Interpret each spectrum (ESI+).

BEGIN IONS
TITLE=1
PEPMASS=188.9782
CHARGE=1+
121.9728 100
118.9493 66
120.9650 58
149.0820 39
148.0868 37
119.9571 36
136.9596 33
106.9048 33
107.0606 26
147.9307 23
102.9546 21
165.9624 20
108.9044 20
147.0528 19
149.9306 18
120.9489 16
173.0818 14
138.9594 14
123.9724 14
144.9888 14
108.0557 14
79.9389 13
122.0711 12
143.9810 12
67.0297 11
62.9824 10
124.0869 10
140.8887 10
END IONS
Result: Reads as inorganic or metal-containing ion. (p = 0.80). Elutes at 7.3 min.

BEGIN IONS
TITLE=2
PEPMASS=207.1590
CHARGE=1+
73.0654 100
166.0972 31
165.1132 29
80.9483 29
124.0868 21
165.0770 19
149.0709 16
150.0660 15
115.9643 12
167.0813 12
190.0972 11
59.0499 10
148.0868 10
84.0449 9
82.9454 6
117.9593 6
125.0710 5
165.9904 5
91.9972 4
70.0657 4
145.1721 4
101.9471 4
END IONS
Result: Tentative composition C10H23O4+. Elutes at 7.3 min.

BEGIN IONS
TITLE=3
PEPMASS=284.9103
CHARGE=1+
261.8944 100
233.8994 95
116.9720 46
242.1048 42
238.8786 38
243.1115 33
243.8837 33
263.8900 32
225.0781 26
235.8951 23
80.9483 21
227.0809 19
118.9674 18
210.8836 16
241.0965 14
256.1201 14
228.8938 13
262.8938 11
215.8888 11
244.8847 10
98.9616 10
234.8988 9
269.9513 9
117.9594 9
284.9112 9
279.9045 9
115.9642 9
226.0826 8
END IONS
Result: Reads as inorganic or metal-containing ion. (p = 0.80). Elutes at 7.3 min.

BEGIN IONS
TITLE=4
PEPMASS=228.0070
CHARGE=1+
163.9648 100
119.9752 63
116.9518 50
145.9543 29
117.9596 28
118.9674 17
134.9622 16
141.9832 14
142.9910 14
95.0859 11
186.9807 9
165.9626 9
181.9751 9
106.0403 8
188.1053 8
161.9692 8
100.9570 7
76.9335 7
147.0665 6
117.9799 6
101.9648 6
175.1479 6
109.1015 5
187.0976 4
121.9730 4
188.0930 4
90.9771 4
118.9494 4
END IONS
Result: Reads as inorganic or metal-containing ion. (p = 0.80). Elutes at 7.4 min.

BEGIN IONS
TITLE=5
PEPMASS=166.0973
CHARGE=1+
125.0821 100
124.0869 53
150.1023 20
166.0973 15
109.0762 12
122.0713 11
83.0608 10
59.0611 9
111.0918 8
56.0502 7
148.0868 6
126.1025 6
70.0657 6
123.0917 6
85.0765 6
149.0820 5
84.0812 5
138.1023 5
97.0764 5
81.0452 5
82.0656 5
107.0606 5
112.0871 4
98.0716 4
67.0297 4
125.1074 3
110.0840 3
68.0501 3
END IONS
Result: The ion is C8H12N3O+. This scan alone may not settle the call. Elutes at 7.5 min.

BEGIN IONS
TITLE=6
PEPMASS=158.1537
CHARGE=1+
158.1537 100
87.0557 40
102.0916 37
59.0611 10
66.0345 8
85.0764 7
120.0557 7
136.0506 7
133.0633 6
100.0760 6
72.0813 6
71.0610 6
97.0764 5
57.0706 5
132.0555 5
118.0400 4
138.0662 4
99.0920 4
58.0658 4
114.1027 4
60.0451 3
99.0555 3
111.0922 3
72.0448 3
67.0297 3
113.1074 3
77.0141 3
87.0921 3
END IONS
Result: Likely formula C9H19NO ([M+H]+, ion C9H20NO+). Elutes at 7.5 min.

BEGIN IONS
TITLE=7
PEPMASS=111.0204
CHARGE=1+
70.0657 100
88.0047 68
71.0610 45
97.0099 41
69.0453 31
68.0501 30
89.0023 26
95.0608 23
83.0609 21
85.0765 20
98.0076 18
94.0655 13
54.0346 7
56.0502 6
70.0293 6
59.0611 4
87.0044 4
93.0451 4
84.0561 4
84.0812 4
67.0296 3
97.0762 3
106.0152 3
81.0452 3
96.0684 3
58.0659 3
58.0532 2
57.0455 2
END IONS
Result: Unknown. Elutes at 7.4 min.

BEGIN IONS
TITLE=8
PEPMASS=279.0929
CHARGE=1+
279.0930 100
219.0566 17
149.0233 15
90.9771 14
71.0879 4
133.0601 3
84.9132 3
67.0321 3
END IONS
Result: The ion is C18H16OP+. Elutes at 7.4 min.

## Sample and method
Species: Homo sapiens
Instrument: Q Exactive
Material: blood plasma
Title: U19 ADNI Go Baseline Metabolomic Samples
